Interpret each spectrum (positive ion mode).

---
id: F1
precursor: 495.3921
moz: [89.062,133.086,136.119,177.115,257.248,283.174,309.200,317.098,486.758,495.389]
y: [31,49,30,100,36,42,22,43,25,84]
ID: Ion formula probably C26H55O8+. A better scan would help confirm this. Much of the strong signal is not assigned to this ion. Retention 396 s.

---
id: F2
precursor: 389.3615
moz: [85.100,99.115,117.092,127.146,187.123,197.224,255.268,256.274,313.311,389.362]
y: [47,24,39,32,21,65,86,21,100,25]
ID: Ion formula probably C23H49O4+. A better scan would help confirm this. Retention 490 s.

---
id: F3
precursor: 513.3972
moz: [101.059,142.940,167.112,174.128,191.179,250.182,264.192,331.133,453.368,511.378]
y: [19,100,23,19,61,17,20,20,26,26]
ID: Composition C33H53O4+; not identified further. A better scan would help confirm this. Much of the strong signal is not assigned to this ion. Retention 526 s.

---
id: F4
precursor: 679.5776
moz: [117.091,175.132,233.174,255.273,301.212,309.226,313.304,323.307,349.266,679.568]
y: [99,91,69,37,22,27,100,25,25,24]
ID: No formula scored well. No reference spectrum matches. Retention 542 s.

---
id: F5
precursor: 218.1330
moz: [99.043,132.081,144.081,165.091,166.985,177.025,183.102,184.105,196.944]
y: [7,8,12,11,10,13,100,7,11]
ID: No formula scored well. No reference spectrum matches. Retention 131 s.

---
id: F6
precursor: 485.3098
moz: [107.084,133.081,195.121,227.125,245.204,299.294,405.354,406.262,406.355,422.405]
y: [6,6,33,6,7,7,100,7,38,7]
ann: [null,null,null,null,null,"C19H39O2+","C23H49O5+ (SO3 lost)",null,null,null]
ID: Ion formula probably C23H49O8S+. This ion alone may not settle the call. Estimated probability 0.53. Retention 431 s.

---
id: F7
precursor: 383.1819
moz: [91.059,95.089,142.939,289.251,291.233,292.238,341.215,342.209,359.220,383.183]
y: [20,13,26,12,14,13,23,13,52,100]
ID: Ion formula probably C21H28NaO5+. Much of the strong signal is not assigned to this ion. Retention 386 s.

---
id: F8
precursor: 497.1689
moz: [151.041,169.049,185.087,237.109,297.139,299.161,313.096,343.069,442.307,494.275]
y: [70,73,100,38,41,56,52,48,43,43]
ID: Ion formula probably C23H29O12+. A better scan would help confirm this. Much of the strong signal is not assigned to this ion. Retention 209 s.

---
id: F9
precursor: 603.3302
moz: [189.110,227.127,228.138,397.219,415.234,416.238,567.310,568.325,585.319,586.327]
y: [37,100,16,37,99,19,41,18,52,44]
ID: Neutral losses: H2O to 585.319, 2 H2O to 567.310. No formula scored well. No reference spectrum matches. Retention 318 s.

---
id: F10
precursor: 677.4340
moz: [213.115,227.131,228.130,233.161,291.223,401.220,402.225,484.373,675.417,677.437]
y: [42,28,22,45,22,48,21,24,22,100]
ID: No formula scored well. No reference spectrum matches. Retention 476 s.

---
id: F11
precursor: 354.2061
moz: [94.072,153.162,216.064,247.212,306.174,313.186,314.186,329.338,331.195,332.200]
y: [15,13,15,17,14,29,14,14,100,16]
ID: Ion formula probably C22H28NO3+. Much of the strong signal is not assigned to this ion. Retention 343 s.

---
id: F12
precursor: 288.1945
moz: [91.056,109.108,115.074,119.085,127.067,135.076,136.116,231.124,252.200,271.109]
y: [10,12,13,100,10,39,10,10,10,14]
ann: [null,null,"C6H11O2+","C9H11+",null,null,null,"C14H17NO2+•",null,null]
ID: Ion formula probably C18H26NO2+. Estimated probability 0.79. Retention 411 s.

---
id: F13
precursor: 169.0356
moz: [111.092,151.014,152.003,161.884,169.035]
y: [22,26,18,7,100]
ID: Ion formula probably C5H5N4O3+. Retention 599 s.

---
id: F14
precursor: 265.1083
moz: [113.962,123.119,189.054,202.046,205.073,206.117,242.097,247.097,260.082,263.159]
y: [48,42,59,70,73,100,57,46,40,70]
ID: Ion formula probably C14H17O5+. A better scan would help confirm this. Retention 134 s.

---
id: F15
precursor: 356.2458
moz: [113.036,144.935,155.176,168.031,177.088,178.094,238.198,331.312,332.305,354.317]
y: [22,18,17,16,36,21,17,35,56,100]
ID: Ion formula probably C19H34NO5+. A better scan would help confirm this. Much of the strong signal is not assigned to this ion. Retention 380 s.

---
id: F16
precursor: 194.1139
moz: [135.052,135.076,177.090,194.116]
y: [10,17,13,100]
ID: Composition C9H17NNaO2+; not identified further. This ion alone may not settle the call. Retention 266 s.

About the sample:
Organism: Homo sapiens
Instrument: maXis
Preparation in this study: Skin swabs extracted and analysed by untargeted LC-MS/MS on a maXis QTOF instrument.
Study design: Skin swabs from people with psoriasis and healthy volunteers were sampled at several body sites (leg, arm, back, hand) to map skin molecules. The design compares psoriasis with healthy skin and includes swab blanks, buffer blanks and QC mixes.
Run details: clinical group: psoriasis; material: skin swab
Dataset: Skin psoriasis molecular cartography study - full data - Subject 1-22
